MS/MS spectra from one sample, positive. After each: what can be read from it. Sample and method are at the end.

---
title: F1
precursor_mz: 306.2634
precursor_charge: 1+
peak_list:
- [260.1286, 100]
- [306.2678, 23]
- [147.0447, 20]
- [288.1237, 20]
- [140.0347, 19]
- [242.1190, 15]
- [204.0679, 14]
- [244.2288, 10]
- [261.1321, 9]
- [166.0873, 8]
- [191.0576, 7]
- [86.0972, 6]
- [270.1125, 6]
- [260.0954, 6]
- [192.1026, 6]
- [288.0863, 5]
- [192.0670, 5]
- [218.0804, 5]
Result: By mass alone: 86.0972 C5H12N+. Retention time: 579 s.

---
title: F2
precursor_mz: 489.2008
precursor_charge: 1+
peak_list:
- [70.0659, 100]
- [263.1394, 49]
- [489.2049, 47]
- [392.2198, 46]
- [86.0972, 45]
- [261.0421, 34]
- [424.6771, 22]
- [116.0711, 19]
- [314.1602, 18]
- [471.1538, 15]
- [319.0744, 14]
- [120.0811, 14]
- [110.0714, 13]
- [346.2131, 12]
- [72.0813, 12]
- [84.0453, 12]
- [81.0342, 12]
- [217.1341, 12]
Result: By mass alone: 120.0811 C8H10N+, 116.0711 C5H10NO2+, 110.0714 C5H8N3+, 86.0972 C5H12N+, 84.0453 C4H6NO+, 81.0342 C5H5O+, 72.0813 C4H10N+, 70.0659 C4H8N+. Often a marker: 86.0972 (leucine or isoleucine immonium), 70.0659 (proline immonium); isomers are possible. Retention time: 562 s.

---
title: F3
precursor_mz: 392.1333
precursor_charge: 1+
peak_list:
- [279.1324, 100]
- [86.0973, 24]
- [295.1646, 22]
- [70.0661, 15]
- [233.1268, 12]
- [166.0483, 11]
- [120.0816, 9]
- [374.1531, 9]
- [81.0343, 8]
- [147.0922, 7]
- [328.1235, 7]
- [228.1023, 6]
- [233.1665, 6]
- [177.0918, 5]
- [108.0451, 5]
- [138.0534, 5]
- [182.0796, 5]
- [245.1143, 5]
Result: By mass alone: 147.0922 C9H11N2+, 120.0816 C8H10N+, 86.0973 C5H12N+, 81.0343 C5H5O+, 70.0661 C4H8N+. Often a marker: 86.0973 (leucine or isoleucine immonium), 70.0661 (proline immonium); isomers are possible. Retention time: 580 s.

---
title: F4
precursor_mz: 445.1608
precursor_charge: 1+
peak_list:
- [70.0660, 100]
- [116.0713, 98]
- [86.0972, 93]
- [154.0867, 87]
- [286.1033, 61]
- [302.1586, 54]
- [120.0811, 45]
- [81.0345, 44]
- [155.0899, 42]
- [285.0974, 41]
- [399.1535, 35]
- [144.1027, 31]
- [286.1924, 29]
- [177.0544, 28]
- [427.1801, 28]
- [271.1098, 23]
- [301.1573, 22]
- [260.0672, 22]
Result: By mass alone: 154.0867 C8H12NO2+, 144.1027 C7H14NO2+, 120.0811 C8H10N+, 116.0713 C5H10NO2+, 86.0972 C5H12N+, 81.0345 C5H5O+, 70.0660 C4H8N+. Often a marker: 120.0811 (phenylalanine immonium), 86.0972 (leucine or isoleucine immonium), 70.0660 (proline immonium); isomers are possible. Retention time: 567 s.

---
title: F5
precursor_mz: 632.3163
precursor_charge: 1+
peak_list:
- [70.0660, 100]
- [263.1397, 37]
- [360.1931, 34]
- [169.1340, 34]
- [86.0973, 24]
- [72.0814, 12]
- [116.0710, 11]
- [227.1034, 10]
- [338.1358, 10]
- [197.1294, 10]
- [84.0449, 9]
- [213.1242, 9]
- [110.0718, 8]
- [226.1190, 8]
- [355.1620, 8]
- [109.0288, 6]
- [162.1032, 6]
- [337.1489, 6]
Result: By mass alone: 169.1340 C9H17N2O+, 162.1032 C9H12N3+, 116.0710 C5H10NO2+, 110.0718 C5H8N3+, 109.0288 C6H5O2+, 86.0973 C5H12N+, 84.0449 C4H6NO+, 72.0814 C4H10N+, 70.0660 C4H8N+. Often a marker: 86.0973 (leucine or isoleucine immonium), 70.0660 (proline immonium); isomers are possible. Retention time: 561 s.

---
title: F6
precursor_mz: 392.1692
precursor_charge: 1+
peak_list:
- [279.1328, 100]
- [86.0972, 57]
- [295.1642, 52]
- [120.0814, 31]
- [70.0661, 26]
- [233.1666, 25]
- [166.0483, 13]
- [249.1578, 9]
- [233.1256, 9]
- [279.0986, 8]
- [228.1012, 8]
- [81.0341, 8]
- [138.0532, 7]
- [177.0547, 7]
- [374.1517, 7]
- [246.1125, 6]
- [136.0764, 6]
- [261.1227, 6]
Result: By mass alone: 136.0764 C8H10NO+, 120.0814 C8H10N+, 86.0972 C5H12N+, 81.0341 C5H5O+, 70.0661 C4H8N+. Often a marker: 120.0814 (phenylalanine immonium), 86.0972 (leucine or isoleucine immonium), 70.0661 (proline immonium); isomers are possible. Retention time: 582 s.

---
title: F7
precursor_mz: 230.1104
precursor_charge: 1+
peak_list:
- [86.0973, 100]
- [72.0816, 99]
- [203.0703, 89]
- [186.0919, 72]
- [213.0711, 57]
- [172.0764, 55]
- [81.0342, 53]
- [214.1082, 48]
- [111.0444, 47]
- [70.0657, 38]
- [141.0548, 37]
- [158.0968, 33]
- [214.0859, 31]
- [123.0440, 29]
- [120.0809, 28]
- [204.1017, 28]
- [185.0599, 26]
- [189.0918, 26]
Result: By mass alone: 72.0816 C4H10N+, 70.0657 C4H8N+. Often a marker: 70.0657 (proline immonium); isomers are possible. Retention time: 561 s.

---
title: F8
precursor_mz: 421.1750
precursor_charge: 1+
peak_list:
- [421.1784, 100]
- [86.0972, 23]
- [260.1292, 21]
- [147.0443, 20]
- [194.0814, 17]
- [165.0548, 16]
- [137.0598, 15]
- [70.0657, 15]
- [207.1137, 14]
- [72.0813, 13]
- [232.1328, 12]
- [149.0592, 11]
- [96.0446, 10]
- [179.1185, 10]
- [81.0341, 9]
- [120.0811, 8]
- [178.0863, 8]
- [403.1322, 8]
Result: Formula candidates: C16H29N4O7S+ 0.08. By mass alone: 120.0811 C8H10N+, 96.0446 C5H6NO+, 86.0972 C5H12N+, 81.0341 C5H5O+, 72.0813 C4H10N+, 70.0657 C4H8N+. Often a marker: 120.0811 (phenylalanine immonium), 86.0972 (leucine or isoleucine immonium), 70.0657 (proline immonium); isomers are possible. Retention time: 569 s.

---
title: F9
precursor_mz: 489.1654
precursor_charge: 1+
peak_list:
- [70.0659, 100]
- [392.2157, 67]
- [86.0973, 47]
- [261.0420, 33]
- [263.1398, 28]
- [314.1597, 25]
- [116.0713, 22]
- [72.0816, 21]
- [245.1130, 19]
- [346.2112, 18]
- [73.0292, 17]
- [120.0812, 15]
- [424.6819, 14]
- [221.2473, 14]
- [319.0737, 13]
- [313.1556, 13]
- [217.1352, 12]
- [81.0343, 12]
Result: By mass alone: 120.0812 C8H10N+, 116.0713 C5H10NO2+, 86.0973 C5H12N+, 81.0343 C5H5O+, 73.0292 C3H5O2+, 72.0816 C4H10N+, 70.0659 C4H8N+. Often a marker: 120.0812 (phenylalanine immonium), 86.0973 (leucine or isoleucine immonium), 70.0659 (proline immonium); isomers are possible. Retention time: 562 s.

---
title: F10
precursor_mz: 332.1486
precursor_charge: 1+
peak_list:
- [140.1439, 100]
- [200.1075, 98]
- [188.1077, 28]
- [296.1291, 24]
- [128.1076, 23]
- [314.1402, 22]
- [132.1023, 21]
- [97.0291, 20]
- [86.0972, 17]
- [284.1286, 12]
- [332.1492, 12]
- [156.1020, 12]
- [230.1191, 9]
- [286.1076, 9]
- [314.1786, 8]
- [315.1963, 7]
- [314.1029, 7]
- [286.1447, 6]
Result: The ion is C18H22NO5+. Retention time: 576 s.
Fragment ions: 86.0972 C5H12N+ | 97.0291 C5H5O2+ | 128.1076 C7H14NO+ | 132.1023 C6H14NO2+ | 156.1020 C8H14NO2+ loss of C10H8O3 | 188.1077 C12H14NO+ loss of C6H8O4 | 200.1075 C13H14NO+ loss of C5H8O4 | 230.1191 C14H16NO2+ loss of C4H6O3 | 284.1286 C17H18NO3+ loss of CH4O2 | 286.1076 C16H16NO4+ loss of C2H6O | 286.1447 C17H20NO3+ loss of CH2O2 | 296.1291 C18H18NO3+ loss of 2 H2O | 314.1402 C18H20NO4+ loss of H2O | 332.1492 C18H22NO5+ precursor

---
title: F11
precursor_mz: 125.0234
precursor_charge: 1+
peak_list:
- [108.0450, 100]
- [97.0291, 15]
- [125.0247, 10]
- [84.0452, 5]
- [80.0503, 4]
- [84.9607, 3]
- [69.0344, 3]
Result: Ion formula probably C6H5O3+. Possibly formed in the source. Retention time: 571 s.

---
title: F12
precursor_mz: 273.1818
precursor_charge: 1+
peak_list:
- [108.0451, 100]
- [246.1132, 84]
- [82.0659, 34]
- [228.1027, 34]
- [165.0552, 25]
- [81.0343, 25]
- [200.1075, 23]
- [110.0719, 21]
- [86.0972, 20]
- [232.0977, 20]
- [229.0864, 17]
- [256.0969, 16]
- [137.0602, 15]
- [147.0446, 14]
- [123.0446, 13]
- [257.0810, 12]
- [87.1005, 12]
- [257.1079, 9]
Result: Ion formula probably C13H25N2O4+. This scan alone may not settle the call. Retention time: 570 s.

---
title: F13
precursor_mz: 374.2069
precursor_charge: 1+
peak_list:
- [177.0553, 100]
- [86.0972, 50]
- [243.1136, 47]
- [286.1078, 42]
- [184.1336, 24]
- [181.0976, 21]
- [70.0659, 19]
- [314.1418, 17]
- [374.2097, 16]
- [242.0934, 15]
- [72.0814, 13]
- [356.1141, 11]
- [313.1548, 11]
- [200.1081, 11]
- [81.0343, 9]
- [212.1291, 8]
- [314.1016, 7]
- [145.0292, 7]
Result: Formula candidates: C20H28N3O4+ 0.63. Top candidate: [M+H]+ of C20H27N3O4. If C20H28N3O4+: peaks explained: 313.1548 C18H21N2O3+, 286.1078 C16H16NO4+, 243.1136 C14H15N2O2+, 242.0934 C13H12N3O2+, 212.1291 C11H18NO3+, 200.1081 C13H14NO+, 184.1336 C10H18NO2+, 181.0976 C9H13N2O2+, 177.0553 C10H9O3+, 145.0292 C9H5O2+, 86.0972 C5H12N+, 81.0343 C5H5O+, 72.0814 C4H10N+, 70.0659 C4H8N+. Retention time: 562 s.

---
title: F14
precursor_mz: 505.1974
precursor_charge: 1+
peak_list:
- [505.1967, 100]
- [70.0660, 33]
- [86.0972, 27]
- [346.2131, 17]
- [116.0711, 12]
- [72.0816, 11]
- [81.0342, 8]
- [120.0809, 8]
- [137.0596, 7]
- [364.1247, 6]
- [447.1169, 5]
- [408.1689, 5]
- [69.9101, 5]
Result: By mass alone: 120.0809 C8H10N+, 116.0711 C5H10NO2+, 86.0972 C5H12N+, 81.0342 C5H5O+, 72.0816 C4H10N+, 70.0660 C4H8N+. Often a marker: 120.0809 (phenylalanine immonium), 86.0972 (leucine or isoleucine immonium), 70.0660 (proline immonium); isomers are possible. Retention time: 570 s.

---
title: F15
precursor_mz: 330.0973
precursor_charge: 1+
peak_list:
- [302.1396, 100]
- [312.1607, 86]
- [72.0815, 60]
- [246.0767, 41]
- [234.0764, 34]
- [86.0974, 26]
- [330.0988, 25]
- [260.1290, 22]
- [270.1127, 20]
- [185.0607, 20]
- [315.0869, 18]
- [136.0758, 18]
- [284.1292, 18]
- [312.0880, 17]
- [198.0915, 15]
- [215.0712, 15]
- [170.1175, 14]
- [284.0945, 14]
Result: Ion formula probably C17H16NO6+. Retention time: 579 s.

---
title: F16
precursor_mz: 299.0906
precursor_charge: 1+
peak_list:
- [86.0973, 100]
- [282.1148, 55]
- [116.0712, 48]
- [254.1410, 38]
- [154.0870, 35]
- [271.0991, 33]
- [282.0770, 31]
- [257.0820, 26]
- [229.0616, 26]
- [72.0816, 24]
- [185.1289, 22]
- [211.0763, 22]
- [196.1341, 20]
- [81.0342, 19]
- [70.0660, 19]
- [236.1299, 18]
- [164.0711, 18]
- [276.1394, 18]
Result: Neutral losses: C2H2O to 257.0820. By mass alone: 154.0870 C8H12NO2+, 116.0712 C5H10NO2+, 86.0973 C5H12N+, 81.0342 C5H5O+, 72.0816 C4H10N+, 70.0660 C4H8N+. Often a marker: 86.0973 (leucine or isoleucine immonium), 70.0660 (proline immonium); isomers are possible. Retention time: 574 s.

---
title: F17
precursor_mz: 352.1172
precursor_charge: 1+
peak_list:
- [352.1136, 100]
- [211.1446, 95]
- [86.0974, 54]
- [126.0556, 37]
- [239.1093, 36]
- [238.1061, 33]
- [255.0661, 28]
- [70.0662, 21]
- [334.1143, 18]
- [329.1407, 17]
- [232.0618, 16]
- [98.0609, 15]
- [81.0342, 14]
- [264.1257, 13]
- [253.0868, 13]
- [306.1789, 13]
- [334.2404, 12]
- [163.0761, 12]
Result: Formula candidates: C12H22N3O7S+ 0.69. Top candidate: [M+H]+ of C12H21N3O7S. If C12H22N3O7S+: fragment formulas: 255.0661 C7H15N2O6S+, 253.0868 C8H17N2O5S+, 232.0618 C4H14N3O6S+, 211.1446 C11H19N2O2+, 163.0761 C10H11O2+, 126.0556 C6H8NO2+, 98.0609 C5H8NO+, 86.0974 C5H12N+, 81.0342 C5H5O+, 70.0662 C4H8N+. Retention time: 581 s.

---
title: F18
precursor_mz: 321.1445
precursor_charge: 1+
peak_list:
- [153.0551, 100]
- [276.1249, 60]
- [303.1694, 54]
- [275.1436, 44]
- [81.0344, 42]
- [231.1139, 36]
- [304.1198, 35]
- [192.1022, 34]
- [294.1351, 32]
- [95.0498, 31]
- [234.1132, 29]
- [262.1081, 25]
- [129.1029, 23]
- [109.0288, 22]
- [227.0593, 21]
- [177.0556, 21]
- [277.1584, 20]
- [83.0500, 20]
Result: Ion formula probably C16H21N2O5+. Retention time: 569 s.
Fragment ions: 81.0344 C5H5O+ | 83.0500 C5H7O+ | 95.0498 C6H7O+ | 109.0288 C6H5O2+ | 129.1029 C6H13N2O+ loss of C10H8O4 | 153.0551 C8H9O3+ loss of C8H12N2O2 | 177.0556 C10H9O3+ loss of C6H12N2O2 | 192.1022 C11H14NO2+ loss of C5H7NO3 | 227.0593 C13H9NO3+• | 231.1139 C13H15N2O2+ loss of C3H6O3 | 234.1132 C13H16NO3+ loss of C3H5NO2 | 262.1081 C14H16NO4+ loss of C2H5NO | 276.1249 C15H18NO4+ loss of CH3NO | 294.1351 C15H20NO5+ loss of HCN | 304.1198 C16H18NO5+ loss of NH3

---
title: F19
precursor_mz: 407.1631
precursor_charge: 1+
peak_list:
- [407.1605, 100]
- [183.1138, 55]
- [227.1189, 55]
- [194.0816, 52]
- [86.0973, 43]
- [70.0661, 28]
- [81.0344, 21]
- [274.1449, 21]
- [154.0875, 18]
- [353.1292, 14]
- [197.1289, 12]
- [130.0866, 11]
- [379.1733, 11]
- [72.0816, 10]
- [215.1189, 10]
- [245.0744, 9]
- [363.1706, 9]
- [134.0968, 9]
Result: Formula candidates: C20H27N2O5S+ 0.38. By mass alone: 154.0875 C8H12NO2+, 134.0968 C9H12N+, 130.0866 C6H12NO2+, 86.0973 C5H12N+, 81.0344 C5H5O+, 72.0816 C4H10N+. Often a marker: 86.0973 (leucine or isoleucine immonium); isomers are possible. Retention time: 565 s.

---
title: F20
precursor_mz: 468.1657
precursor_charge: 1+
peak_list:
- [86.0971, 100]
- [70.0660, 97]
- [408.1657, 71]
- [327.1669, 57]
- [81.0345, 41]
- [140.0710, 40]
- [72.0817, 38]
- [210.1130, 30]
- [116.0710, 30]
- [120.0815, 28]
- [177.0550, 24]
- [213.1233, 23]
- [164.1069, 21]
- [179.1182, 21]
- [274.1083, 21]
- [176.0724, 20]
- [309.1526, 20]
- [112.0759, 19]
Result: By mass alone: 140.0710 C7H10NO2+, 120.0815 C8H10N+, 116.0710 C5H10NO2+, 112.0759 C6H10NO+, 86.0971 C5H12N+, 81.0345 C5H5O+, 72.0817 C4H10N+, 70.0660 C4H8N+. Often a marker: 120.0815 (phenylalanine immonium), 86.0971 (leucine or isoleucine immonium), 70.0660 (proline immonium); isomers are possible. Retention time: 572 s.

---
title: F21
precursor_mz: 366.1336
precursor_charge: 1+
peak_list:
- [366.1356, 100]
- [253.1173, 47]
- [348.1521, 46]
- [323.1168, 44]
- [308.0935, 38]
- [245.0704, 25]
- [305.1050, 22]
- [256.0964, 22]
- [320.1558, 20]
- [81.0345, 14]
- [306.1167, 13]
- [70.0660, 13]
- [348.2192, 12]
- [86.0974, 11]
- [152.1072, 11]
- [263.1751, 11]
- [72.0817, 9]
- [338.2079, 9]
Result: Ion formula probably C21H20NO5+. Retention time: 566 s.

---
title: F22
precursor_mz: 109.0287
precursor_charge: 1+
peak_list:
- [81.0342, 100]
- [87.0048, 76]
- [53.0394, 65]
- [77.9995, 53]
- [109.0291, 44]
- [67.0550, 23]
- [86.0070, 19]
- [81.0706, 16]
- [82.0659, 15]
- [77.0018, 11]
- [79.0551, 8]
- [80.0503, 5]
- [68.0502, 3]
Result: [M+H-H2O]+ of C6H6O3; a weak lead is 5-Hydroxymethyl-2-furancarboxaldehyde, O=Cc1ccc(CO)o1 or something close to it. Retention time: 569 s.

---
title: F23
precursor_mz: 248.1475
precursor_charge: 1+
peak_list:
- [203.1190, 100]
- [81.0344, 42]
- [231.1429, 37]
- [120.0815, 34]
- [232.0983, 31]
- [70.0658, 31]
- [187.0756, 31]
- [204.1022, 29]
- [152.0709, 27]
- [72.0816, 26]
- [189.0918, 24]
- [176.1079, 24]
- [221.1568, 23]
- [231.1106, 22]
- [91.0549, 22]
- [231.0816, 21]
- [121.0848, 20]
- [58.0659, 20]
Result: By mass alone: 120.0815 C8H10N+, 91.0549 C7H7+, 72.0816 C4H10N+, 70.0658 C4H8N+, 58.0659 C3H8N+. Often a marker: 120.0815 (phenylalanine immonium), 91.0549 (benzyl or tropylium), 70.0658 (proline immonium); isomers are possible. Retention time: 570 s.

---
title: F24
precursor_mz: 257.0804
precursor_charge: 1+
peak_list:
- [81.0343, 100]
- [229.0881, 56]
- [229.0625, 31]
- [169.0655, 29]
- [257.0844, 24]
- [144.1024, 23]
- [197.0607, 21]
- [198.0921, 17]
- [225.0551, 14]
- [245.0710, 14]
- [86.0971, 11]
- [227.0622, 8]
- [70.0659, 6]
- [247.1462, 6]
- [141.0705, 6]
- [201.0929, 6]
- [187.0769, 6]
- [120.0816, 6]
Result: Neutral losses: CH4O to 225.0551, C2H4O2 to 197.0607. By mass alone: 141.0705 C11H9+, 120.0816 C8H10N+, 86.0971 C5H12N+, 81.0343 C5H5O+, 70.0659 C4H8N+. Retention time: 565 s.

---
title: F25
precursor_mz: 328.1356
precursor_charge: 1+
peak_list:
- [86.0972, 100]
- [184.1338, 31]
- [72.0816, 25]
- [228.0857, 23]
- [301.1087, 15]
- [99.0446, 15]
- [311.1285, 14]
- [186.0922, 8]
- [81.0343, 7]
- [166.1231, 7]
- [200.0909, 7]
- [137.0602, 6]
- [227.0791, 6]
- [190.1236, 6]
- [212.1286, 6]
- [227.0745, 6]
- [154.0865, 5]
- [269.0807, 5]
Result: Formula candidates: C19H22NO2S+ 0.09. By mass alone: 166.1231 C10H16NO+, 99.0446 C5H7O2+, 86.0972 C5H12N+, 81.0343 C5H5O+, 72.0816 C4H10N+. Often a marker: 86.0972 (leucine or isoleucine immonium); isomers are possible. Retention time: 562 s.

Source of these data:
Source given for the study: cereal vinegar sediment (food)
Instrument: Q Exactive HF-X
Preparation in this study: 100 mg sediment extracted with 80% methanol containing 2-chlorophenylalanine, bead grinding, ultrasonication, centrifugation, 0.22 um filtration. Vanquish UHPLC, HSS T3 column, Q Exactive HF-X, positive mode, DDA HCD.
Study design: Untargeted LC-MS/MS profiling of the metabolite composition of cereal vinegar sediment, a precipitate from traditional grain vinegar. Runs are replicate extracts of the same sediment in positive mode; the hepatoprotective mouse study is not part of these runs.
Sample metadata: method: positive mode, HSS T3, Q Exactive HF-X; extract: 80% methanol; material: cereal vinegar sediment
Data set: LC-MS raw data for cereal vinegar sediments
